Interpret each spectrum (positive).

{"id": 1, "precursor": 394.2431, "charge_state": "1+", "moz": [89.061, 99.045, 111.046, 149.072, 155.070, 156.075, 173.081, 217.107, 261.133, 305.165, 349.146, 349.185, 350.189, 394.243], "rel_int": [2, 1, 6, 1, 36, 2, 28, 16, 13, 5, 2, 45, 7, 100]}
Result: Tentative composition C18H36NO8+. A better scan would help confirm this. (p = 0.78). Observed at 3.1 min.
Peak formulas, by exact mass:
- m/z 89.061 C4H9O2+
- m/z 111.046 C6H7O2+
- m/z 173.081 C8H13O4+
- m/z 217.107 C10H17O5+
- m/z 261.133 C12H21O6+
- m/z 349.185 C16H29O8+ (C2H7N lost)
- m/z 394.243 C18H36NO8+ precursor

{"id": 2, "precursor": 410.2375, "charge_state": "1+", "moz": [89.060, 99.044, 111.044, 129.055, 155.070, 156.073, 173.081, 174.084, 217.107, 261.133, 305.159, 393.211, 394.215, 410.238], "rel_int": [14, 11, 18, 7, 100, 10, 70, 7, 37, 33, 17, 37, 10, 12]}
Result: Ion C18H36NO9+, likely [M+NH4]+ of C18H32O9; structure open. (p = 0.89). Observed at 3.2 min.
Possible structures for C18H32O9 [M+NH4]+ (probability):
- O=C1CCCCC(=O)OCCOCCOCCOCCOCCOCCO1 (in silico) 0.12
- none of these 0.88
Peak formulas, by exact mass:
- m/z 89.060 C4H9O2+
- m/z 99.044 C5H7O2+
- m/z 111.044 C6H7O2+
- m/z 129.055 C6H9O3+
- m/z 173.081 C8H13O4+
- m/z 217.107 C10H17O5+
- m/z 261.133 C12H21O6+
- m/z 305.159 C14H25O7+
- m/z 393.211 C18H33O9+ (NH3 lost)
- m/z 410.238 C18H36NO9+ precursor

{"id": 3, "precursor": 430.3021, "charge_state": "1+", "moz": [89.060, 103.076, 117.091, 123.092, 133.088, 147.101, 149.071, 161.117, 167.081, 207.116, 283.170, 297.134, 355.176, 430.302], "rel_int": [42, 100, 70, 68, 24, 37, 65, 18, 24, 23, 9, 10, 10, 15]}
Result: Tentative composition C19H44NO9+. (p = 0.77). Observed at 3.1 min.
Peak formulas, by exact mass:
- m/z 89.060 C4H9O2+
- m/z 103.076 C5H11O2+
- m/z 117.091 C6H13O2+
- m/z 147.101 C7H15O3+
- m/z 161.117 C8H17O3+
- m/z 207.116 C16H15+
- m/z 430.302 C19H44NO9+ precursor

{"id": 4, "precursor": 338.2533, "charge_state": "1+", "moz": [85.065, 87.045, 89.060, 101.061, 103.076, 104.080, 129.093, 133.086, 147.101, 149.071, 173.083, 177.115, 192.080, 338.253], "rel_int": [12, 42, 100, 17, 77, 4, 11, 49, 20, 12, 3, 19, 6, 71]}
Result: Tentative composition C16H36NO6+. (p = 0.72). Observed at 3.1 min.
Peak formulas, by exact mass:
- m/z 85.065 C5H9O+
- m/z 87.045 C4H7O2+
- m/z 89.060 C4H9O2+
- m/z 101.061 C5H9O2+
- m/z 103.076 C5H11O2+
- m/z 129.093 C7H13O2+
- m/z 147.101 C7H15O3+
- m/z 338.253 C16H36NO6+ precursor

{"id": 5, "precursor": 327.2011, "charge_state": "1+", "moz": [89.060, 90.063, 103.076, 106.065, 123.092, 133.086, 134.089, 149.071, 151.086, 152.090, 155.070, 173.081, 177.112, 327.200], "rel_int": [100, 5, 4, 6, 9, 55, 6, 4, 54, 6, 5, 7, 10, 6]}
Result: Likely heptaethylene glycol, OCCOCCOCCOCCOCCOCCOCCO (C14H30O8, [M+H]+). (p = 0.84). Observed at 3.1 min.
Possible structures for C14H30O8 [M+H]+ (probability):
- heptaethylene glycol, OCCOCCOCCOCCOCCOCCOCCO 0.84
- none of these 0.16
Peak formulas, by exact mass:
- m/z 89.060 C4H9O2+ from *CCOCCO
- m/z 103.076 C5H11O2+
- m/z 173.081 C8H13O4+
- m/z 177.112 C8H17O4+ from *CCOCCOCCOCCO
- m/z 327.200 C14H31O8+ precursor

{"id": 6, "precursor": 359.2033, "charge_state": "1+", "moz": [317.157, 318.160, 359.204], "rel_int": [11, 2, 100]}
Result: Ion C16H32NaO7+, likely [M+Na]+ of C16H32O7; structure open. A better scan would help confirm this. (p = 0.75). Observed at 3.1 min.
Possible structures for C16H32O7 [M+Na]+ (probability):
- C=CCOCCOCCOCCOCCOCCOCCOC 0.20
- none of these 0.80
Peak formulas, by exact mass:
- m/z 317.157 C13H26NaO7+ (C3H6 lost)
- m/z 359.204 C16H32NaO7+ precursor

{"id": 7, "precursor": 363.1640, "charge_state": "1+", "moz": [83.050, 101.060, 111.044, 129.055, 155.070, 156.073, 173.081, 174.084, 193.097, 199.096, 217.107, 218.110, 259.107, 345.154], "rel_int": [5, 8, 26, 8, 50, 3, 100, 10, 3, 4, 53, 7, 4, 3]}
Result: Tentatively O=C(O)CCCCC(=O)OCCOCCOC(=O)CCCCC(=O)O (C16H26O9, [M+H]+). Class: Carboxylic acids and derivatives. (p = 0.57). Observed at 3.1 min.
Possible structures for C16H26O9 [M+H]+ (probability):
- O=C(O)CCCCC(=O)OCCOCCOC(=O)CCCCC(=O)O 0.57
- none of these 0.43
Peak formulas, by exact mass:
- m/z 83.050 C5H7O+
- m/z 101.060 C5H9O2+
- m/z 111.044 C6H7O2+
- m/z 129.055 C6H9O3+
- m/z 173.081 C8H13O4+
- m/z 217.107 C10H17O5+

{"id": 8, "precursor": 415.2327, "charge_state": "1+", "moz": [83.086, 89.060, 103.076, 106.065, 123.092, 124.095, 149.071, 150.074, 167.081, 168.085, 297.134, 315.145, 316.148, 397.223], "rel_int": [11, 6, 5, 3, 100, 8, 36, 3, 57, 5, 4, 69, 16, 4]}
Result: Tentative composition C22H31N4O4+. (p = 0.78). Observed at 3.0 min.
Peak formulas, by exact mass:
- m/z 83.086 C6H11+
- m/z 103.076 C5H11O2+
- m/z 123.092 C7H11N2+
- m/z 149.071 C8H9N2O+
- m/z 167.081 C8H11N2O2+
- m/z 315.145 C16H19N4O3+
- m/z 397.223 C22H29N4O3+ (H2O lost)

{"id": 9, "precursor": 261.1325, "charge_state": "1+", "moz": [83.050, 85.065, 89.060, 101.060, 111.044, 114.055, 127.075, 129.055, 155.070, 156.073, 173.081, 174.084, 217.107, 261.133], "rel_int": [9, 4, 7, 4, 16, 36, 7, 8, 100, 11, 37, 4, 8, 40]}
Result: Tentative composition C12H21O6+. Possibly formed in the source. (p = 0.59). Observed at 3.0 min.
Peak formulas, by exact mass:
- m/z 83.050 C5H7O+
- m/z 89.060 C4H9O2+
- m/z 111.044 C6H7O2+
- m/z 127.075 C7H11O2+
- m/z 129.055 C6H9O3+
- m/z 173.081 C8H13O4+ (C4H8O2 lost)
- m/z 217.107 C10H17O5+ (C2H4O lost)
- m/z 261.133 C12H21O6+ precursor

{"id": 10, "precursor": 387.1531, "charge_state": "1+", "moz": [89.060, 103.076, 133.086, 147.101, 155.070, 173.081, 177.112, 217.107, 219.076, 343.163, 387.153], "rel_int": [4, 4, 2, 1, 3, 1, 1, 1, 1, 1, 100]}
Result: Tentative composition C18H24N2NaO6+. This ion alone may not settle the call. (p = 0.70). Observed at 3.1 min.
Peak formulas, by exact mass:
- m/z 89.060 C4H9O2+
- m/z 103.076 C5H11O2+
- m/z 147.101 C7H15O3+
- m/z 177.112 C8H17O4+
- m/z 343.163 C17H24N2NaO4+ (CO2 lost)
- m/z 387.153 C18H24N2NaO6+ precursor

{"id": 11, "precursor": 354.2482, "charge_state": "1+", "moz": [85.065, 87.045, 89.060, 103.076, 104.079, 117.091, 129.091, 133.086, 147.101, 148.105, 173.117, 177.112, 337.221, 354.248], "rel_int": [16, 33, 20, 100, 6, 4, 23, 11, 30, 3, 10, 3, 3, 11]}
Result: Ion C16H36NO7+, likely [M+NH4]+ of C16H32O7; structure open. Class: Organooxygen compounds. (p = 0.88). Observed at 3.1 min.
Peak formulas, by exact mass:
- m/z 85.065 C5H9O+
- m/z 87.045 C4H7O2+
- m/z 89.060 C4H9O2+
- m/z 103.076 C5H11O2+
- m/z 129.091 C7H13O2+
- m/z 147.101 C7H15O3+
- m/z 173.117 C9H17O3+
- m/z 354.248 C16H36NO7+ precursor

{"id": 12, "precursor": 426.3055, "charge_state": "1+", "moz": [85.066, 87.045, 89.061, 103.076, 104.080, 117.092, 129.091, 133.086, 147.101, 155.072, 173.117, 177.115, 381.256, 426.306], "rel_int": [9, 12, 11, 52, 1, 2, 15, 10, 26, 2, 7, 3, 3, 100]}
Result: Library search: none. Candidate ion formulas, none certain: C20H44NO8+, score 0.39. Fragments with one fitting formula: 89.061 C4H9O2+, 87.045 C4H7O2+. Possible markers: 89.061 (polyethylene glycol unit). Observed at 3.3 min.

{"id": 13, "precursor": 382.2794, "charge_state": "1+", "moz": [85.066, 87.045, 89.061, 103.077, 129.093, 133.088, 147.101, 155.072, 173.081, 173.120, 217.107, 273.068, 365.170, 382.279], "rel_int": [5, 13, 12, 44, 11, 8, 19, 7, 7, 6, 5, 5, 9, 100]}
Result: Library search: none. Candidate ion formulas, none certain: C18H40NO7+, score 0.43. Fragments with one fitting formula: 89.061 C4H9O2+, 87.045 C4H7O2+. Possible markers: 89.061 (polyethylene glycol unit). Observed at 3.1 min.

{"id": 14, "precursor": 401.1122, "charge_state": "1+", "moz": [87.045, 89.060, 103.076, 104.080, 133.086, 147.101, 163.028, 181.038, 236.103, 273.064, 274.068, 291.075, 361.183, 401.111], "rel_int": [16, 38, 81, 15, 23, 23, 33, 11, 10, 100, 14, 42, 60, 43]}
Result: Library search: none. Formula: undetermined. Fragments with one fitting formula: 89.060 C4H9O2+, 87.045 C4H7O2+. Possible markers: 89.060 (polyethylene glycol unit). Observed at 3.2 min.

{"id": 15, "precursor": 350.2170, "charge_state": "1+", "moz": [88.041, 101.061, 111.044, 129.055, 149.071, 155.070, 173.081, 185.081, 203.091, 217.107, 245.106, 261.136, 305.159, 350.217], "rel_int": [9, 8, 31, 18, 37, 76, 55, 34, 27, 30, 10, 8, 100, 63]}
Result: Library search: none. Candidate ion formulas, none certain: C16H32NO7+, score 0.59. Assuming C16H32NO7+: main product ions: 305.159 C14H25O7+, 217.107 C10H17O5+, 203.091 C9H15O5+, 185.081 C9H13O4+, 173.081 C8H13O4+, 129.055 C6H9O3+, 111.044 C6H7O2+, 101.061 C5H9O2+. Losses from the precursor: C2H7N to 305.159. Observed at 3.0 min.

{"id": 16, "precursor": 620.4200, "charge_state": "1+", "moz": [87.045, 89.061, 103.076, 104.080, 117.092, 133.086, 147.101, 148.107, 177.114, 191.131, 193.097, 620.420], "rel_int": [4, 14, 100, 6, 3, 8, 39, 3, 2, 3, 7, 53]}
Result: Ion C28H62NO13+, likely [M+NH4]+ of C28H58O13; structure open. Class: Organooxygen compounds. (p = 0.79). Observed at 3.2 min.
Possible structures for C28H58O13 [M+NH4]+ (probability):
- COCCOCCOCCOCCOCCOCCOCCOCCOCCOCCOCCOCCOC(C)C 0.30
- CCCOCCOCCOCCOCCOCCOCCOCCOCCOCCOCCOCCOCCOC 0.13
- CCOCCOCCOCCOCCOCCOCCOCCOCCOCCOCCOCCOCCOCC 0.05
- none of these 0.52
Peak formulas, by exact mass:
- m/z 89.061 C4H9O2+
- m/z 103.076 C5H11O2+
- m/z 147.101 C7H15O3+
- m/z 620.420 C28H62NO13+ precursor

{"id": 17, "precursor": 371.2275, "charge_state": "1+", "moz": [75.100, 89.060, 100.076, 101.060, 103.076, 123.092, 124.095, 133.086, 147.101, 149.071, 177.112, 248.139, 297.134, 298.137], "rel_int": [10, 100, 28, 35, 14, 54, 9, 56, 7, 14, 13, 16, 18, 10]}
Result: Tentatively Octaethylene glycol, OCCOCCOCCOCCOCCOCCOCCOCCO (C16H34O9, [M+H]+). (p = 0.54). Observed at 3.2 min.
Possible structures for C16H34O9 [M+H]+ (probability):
- Octaethylene glycol, OCCOCCOCCOCCOCCOCCOCCOCCO 0.54
- none of these 0.46
Peak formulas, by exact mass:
- m/z 89.060 C4H9O2+
- m/z 101.060 C5H9O2+
- m/z 103.076 C5H11O2+
- m/z 147.101 C7H15O3+
- m/z 177.112 C8H17O4+

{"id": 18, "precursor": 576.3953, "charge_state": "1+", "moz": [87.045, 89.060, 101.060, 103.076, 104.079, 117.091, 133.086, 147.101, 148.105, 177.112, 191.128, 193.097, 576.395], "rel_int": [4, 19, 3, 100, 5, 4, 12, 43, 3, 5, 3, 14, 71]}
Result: Ion C26H58NO12+, likely [M+NH4]+ of C26H54O12; structure open. (p = 0.76). Observed at 3.1 min.
Possible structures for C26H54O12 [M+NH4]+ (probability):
- COCCOCCOCCOCCOCCOCCOCCOCCOCCOCCOCCOC(C)C 0.47
- CCCOCCOCCOCCOCCOCCOCCOCCOCCOCCOCCOCCOC 0.10
- CCOCCOCCOCCOCCOCCOCCOCCOCCOCCOCCOCCOCC 0.03
- none of these 0.40
Peak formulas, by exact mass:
- m/z 89.060 C4H9O2+
- m/z 103.076 C5H11O2+
- m/z 117.091 C6H13O2+
- m/z 147.101 C7H15O3+
- m/z 177.112 C8H17O4+
- m/z 576.395 C26H58NO12+ precursor

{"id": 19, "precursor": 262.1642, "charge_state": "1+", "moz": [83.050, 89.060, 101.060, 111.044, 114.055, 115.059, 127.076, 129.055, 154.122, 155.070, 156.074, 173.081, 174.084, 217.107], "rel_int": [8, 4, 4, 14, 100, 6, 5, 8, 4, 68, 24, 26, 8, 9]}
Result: Ion C12H24NO5+, likely [M+H]+ of C12H23NO5; structure open. A better scan would help confirm this. (p = 0.78). Observed at 3.1 min.
Peak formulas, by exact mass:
- m/z 83.050 C5H7O+
- m/z 101.060 C5H9O2+
- m/z 111.044 C6H7O2+
- m/z 114.055 C5H8NO2+
- m/z 127.076 C7H11O2+
- m/z 129.055 C6H9O3+
- m/z 154.122 C9H16NO+
- m/z 173.081 C8H13O4+ (C4H11NO lost)
- m/z 217.107 C10H17O5+ (C2H7N lost)

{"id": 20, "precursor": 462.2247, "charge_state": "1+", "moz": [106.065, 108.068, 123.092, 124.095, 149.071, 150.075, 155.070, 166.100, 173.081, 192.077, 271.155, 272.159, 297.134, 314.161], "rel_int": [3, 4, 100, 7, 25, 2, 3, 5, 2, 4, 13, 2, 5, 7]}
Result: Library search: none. Candidate ion formulas, none certain: C23H32N3O7+, score 0.09. Observed at 3.1 min.

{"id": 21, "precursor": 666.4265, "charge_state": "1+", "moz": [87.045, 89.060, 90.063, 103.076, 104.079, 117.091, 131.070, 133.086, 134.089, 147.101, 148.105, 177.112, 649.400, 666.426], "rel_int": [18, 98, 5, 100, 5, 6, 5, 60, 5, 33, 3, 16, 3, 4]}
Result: Likely COCCOCCOCCOCCOCCOCCOCCOCCOCCOCCOCCOCCOCCOCCO (C29H60O15, [M+NH4]+). Class: Organooxygen compounds. (p = 0.72). Observed at 3.0 min.
Possible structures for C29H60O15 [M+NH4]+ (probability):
- COCCOCCOCCOCCOCCOCCOCCOCCOCCOCCOCCOCCOCCOCCO 0.72
- none of these 0.28
Peak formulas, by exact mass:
- m/z 87.045 C4H7O2+
- m/z 89.060 C4H9O2+
- m/z 103.076 C5H11O2+ from *CCOCCOC
- m/z 117.091 C6H13O2+
- m/z 131.070 C6H11O3+
- m/z 147.101 C7H15O3+ from *CCOCCOCCOC
- m/z 177.112 C8H17O4+
- m/z 666.426 C29H64NO15+ precursor

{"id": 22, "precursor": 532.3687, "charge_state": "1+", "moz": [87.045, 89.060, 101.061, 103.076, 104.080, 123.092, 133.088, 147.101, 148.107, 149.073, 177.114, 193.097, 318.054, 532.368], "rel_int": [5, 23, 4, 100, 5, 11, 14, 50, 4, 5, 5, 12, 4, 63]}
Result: Tentative composition C24H54NO11+. (p = 0.54). Observed at 3.0 min.
Possible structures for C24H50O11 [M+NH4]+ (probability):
- COCCOCCOCCOCCOCCOCCOCCOCCOCCOCCOC(C)C 0.38
- none of these 0.62
Peak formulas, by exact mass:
- m/z 87.045 C4H7O2+
- m/z 89.060 C4H9O2+
- m/z 103.076 C5H11O2+
- m/z 147.101 C7H15O3+
- m/z 177.114 C8H17O4+
- m/z 532.368 C24H54NO11+ precursor

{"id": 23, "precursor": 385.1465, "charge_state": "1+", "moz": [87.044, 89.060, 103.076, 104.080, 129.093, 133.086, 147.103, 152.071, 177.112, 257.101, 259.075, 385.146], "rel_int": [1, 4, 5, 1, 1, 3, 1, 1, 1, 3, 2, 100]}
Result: Ion C16H26NaO9+, likely [M+Na]+ of C16H26O9; structure open. This ion alone may not settle the call. (p = 0.72). Observed at 3.2 min.
Peak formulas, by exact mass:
- m/z 87.044 C4H7O2+
- m/z 89.060 C4H9O2+
- m/z 103.076 C5H11O2+
- m/z 129.093 C7H13O2+
- m/z 147.103 C7H15O3+
- m/z 177.112 C8H17O4+
- m/z 385.146 C16H26NaO9+ precursor

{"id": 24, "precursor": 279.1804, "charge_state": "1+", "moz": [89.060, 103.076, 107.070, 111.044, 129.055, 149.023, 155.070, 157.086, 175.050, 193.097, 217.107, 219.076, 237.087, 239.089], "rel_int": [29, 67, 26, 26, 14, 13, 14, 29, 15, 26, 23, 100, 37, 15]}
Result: Tentative composition C13H27O6+. This ion alone may not settle the call. Much of the strong signal is not assigned to this ion. Observed at 3.2 min.

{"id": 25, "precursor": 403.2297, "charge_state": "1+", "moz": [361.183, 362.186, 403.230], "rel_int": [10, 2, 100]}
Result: Tentatively C=CCOCCOCCOCCOCCOCCOCCOCCOC (C18H36O8, [M+Na]+). Class: Organooxygen compounds. This ion alone may not settle the call. (p = 0.63). Observed at 3.2 min.
Peak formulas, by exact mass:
- m/z 361.183 C15H30NaO8+ (C3H6 lost)
- m/z 403.230 C18H36NaO8+ precursor

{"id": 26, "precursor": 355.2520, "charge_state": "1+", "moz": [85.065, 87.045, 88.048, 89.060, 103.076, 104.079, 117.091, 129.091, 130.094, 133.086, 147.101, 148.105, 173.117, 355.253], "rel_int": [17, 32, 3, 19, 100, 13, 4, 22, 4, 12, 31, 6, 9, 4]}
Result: Tentative composition C16H36NO7+. What was isolated is the M+1 isotope of that ion. (p = 0.64). Observed at 3.2 min.

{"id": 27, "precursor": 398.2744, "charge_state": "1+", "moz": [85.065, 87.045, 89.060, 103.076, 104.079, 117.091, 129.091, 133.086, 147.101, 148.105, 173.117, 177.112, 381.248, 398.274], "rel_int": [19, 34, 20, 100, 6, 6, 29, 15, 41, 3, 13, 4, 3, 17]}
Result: Tentatively C=CCOCCOCCOCCOCCOCCOCCOCCOC (C18H36O8, [M+NH4]+). Class: Organooxygen compounds. (p = 0.69). Observed at 3.2 min.
Possible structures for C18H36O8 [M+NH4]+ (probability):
- C=CCOCCOCCOCCOCCOCCOCCOCCOC 0.69
- none of these 0.31
Peak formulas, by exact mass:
- m/z 85.065 C5H9O+
- m/z 87.045 C4H7O2+
- m/z 89.060 C4H9O2+
- m/z 103.076 C5H11O2+
- m/z 117.091 C6H13O2+
- m/z 129.091 C7H13O2+
- m/z 147.101 C7H15O3+
- m/z 173.117 C9H17O3+
- m/z 398.274 C18H40NO8+ precursor

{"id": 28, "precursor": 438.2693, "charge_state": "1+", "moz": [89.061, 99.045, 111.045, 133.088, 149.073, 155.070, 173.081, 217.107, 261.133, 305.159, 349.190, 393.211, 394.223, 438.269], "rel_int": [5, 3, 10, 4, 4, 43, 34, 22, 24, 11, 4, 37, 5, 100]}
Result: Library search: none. Candidate ion formulas, none certain: C20H40NO9+, score 0.43; C24H40NO4S+, score 0.15. Losses from the precursor: C2H7N to 393.211. Fragments with one fitting formula: 89.061 C4H9O2+. Observed at 3.2 min.

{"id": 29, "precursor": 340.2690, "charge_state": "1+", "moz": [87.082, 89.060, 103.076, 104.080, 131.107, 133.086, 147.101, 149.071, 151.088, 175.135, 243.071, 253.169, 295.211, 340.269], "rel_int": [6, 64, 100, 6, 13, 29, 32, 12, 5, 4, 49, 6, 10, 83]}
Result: Ion C16H38NO6+, likely [M+NH4]+ of C16H34O6; structure open. (p = 0.74). Observed at 3.2 min.
Possible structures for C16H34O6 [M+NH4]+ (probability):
- CCCCCOCCOCCOCCOCCOCCOC 0.13
- CC(C)OCCOCCOCCOCCOCCOC(C)C 0.05
- CCC(C)COCCOCCOCCOCCOCCOC 0.04
- none of these 0.78
Peak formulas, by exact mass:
- m/z 87.082 C5H11O+
- m/z 89.060 C4H9O2+
- m/z 103.076 C5H11O2+
- m/z 131.107 C7H15O2+
- m/z 147.101 C7H15O3+
- m/z 175.135 C9H19O3+
- m/z 295.211 C14H31O6+ (C2H7N lost)
- m/z 340.269 C16H38NO6+ precursor

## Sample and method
Species: Homo sapiens
MS platform: Q Exactive
Preparation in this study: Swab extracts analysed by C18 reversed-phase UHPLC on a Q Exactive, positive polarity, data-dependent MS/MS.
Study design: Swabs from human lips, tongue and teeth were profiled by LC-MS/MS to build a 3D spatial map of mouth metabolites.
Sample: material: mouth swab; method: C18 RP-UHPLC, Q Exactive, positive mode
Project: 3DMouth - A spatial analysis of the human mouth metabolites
